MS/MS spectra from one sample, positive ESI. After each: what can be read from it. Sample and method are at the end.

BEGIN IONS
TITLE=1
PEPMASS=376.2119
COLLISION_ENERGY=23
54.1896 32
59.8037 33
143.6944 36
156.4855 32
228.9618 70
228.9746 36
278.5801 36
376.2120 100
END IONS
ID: Ion formula probably C21H30NO5+. This scan alone may not settle the call. Some main peaks are unassigned, so the spectrum may be mixed. RT = 13.1 min

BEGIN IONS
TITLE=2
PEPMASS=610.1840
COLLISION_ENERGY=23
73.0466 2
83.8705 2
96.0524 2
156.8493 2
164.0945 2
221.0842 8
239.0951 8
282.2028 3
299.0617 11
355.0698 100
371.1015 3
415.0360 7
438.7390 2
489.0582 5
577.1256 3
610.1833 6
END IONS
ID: Likely siloxane background ion. Estimated probability 0.95. RT = 13.1 min

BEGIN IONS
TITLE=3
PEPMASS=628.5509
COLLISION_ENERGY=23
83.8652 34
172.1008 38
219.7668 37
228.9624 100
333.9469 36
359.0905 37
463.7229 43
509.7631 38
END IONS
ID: Ion formula probably C37H74NO6+. This scan alone may not settle the call. Some main peaks are unassigned, so the spectrum may be mixed. RT = 13.1 min

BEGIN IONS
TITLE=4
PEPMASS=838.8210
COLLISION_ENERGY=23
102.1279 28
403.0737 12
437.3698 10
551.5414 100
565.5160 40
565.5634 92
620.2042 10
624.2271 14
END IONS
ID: Ion formula probably C53H108NO5+. RT = 13.1 min

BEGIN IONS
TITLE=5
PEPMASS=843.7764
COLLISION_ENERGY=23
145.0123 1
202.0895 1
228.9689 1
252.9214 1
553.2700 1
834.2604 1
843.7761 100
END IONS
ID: Ion formula probably C53H104NaO5+. Another ion of the same compound would help confirm this. RT = 13.2 min

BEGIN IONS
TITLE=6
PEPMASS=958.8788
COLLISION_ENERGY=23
100.1121 5
102.1277 78
126.0840 3
127.1386 3
150.9387 3
223.1690 3
228.9633 6
329.0461 4
575.5039 13 C37H67O4+
577.5182 11 C37H69O4+
589.5167 4
591.5359 6 C38H71O4+
601.5196 8 C39H69O4+
603.5334 29 C39H71O4+
605.5497 6 C39H73O4+
617.5519 6 C40H73O4+
631.5661 19 C41H75O4+
645.5801 9 C42H77O4+
657.5837 5
659.5964 100 C43H79O4+
661.6121 9 C43H81O4+
671.5969 14 C44H79O4+
673.6129 24 C44H81O4+
685.6102 7
687.6258 4
END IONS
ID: Ion formula probably C61H116NO6+. Likely class: Glycerolipids. This scan alone may not settle the call. Estimated probability 0.87. RT = 13.2 min

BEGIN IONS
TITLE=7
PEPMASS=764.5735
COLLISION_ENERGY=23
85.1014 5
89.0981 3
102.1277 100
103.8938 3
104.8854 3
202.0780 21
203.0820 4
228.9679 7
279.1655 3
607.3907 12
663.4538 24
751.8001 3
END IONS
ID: No confident formula. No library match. RT = 13.2 min

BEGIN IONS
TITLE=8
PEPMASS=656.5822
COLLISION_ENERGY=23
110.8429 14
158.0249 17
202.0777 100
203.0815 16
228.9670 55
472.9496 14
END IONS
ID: Ion formula probably C39H78NO6+. This scan alone may not settle the call. RT = 13.2 min

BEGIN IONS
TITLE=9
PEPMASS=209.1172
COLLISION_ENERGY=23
135.0804 79 C9H11O+ (C3H6O2 lost)
149.0236 2
202.0778 3
209.1172 100 precursor
END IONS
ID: Ion C12H17O3+, likely [M+H]+ of C12H16O3; structure open. Estimated probability 0.80. RT = 13.2 min

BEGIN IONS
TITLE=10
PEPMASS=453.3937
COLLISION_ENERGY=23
57.0699 4 C4H9+
63.9353 1
66.0302 1
71.0855 3 C5H11+
81.0699 8 C6H9+
85.1011 2 C6H13+
89.0599 1
95.0855 3 C7H11+
97.0002 1
127.1117 3 C8H15O+
155.1430 4 C10H19O+
183.1748 3 C12H23O+
191.0548 1
202.0784 9
211.2057 1 C14H27O+
228.9658 2
453.3937 100 precursor
END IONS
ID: Ion formula C28H53O4+; adduct and structure open. Possibly formed in the source. Estimated probability 0.94. RT = 13.2 min

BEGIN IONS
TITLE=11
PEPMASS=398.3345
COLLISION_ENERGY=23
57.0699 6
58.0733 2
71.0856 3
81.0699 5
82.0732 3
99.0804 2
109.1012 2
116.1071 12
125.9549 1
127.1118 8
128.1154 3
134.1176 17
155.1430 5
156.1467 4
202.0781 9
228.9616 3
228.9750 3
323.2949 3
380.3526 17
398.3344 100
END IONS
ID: Ion formula C24H45O4+; adduct and structure open. The selected precursor is its M+1 isotope peak. RT = 13.2 min

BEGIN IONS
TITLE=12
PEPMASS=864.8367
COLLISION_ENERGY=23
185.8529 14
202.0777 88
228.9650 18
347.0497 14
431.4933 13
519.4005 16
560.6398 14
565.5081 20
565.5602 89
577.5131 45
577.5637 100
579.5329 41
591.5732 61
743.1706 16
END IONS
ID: Ion formula probably C55H110NO5+. RT = 13.2 min

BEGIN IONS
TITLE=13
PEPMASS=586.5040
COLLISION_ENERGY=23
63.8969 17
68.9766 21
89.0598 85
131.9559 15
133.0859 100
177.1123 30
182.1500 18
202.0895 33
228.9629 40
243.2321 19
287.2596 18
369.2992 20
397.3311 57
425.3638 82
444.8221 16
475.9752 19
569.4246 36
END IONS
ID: Ion formula probably C34H68NO6+. RT = 13.2 min

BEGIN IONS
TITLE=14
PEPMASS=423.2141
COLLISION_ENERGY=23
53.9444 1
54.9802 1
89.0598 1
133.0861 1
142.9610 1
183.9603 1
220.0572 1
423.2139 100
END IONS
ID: Ion formula probably C24H32NaO5+. Another ion of the same compound would help confirm this. RT = 13.2 min

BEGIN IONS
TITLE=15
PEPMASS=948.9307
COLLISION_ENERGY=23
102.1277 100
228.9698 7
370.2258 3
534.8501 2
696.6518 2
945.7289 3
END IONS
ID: Ion formula probably C61H122NO5+. Estimated probability 0.57. RT = 13.2 min

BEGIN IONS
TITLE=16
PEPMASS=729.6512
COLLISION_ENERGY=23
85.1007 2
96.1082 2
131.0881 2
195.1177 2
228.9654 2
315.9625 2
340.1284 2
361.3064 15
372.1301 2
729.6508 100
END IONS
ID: Ion formula probably C49H86NaO2+. This scan alone may not settle the call. RT = 13.3 min

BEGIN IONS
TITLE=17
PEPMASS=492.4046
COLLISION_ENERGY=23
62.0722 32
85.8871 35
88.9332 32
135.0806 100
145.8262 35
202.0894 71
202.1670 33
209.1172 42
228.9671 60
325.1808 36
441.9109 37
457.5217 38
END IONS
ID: Ion formula probably C30H54NO4+. Some main peaks are unassigned, so the spectrum may be mixed. RT = 13.3 min

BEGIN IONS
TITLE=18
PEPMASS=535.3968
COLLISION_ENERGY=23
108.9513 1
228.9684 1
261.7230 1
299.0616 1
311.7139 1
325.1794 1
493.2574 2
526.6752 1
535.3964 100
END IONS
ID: Ion formula probably C30H56NaO6+. Another ion of the same compound would help confirm this. RT = 13.3 min

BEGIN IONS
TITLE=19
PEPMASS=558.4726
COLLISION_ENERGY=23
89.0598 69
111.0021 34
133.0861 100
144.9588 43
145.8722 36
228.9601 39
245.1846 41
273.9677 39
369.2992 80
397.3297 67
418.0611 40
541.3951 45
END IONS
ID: Ion formula C32H64NO6+; adduct and structure open. This scan alone may not settle the call. Some main peaks are unassigned, so the spectrum may be mixed. RT = 13.3 min

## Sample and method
Organism: Homo sapiens
MS platform: Thermo Orbitrap Exploris 240
Material: cultured fibroblast cells
Strain: HFF-hTERT fibroblasts
Time: 72 hours post infection
Treatment: mock infection
This injection: chromatography: Reversed phase; Phenomenex Kinetex C18 (100 x 2.1mm,2.6um); infection status: Uninfected
Data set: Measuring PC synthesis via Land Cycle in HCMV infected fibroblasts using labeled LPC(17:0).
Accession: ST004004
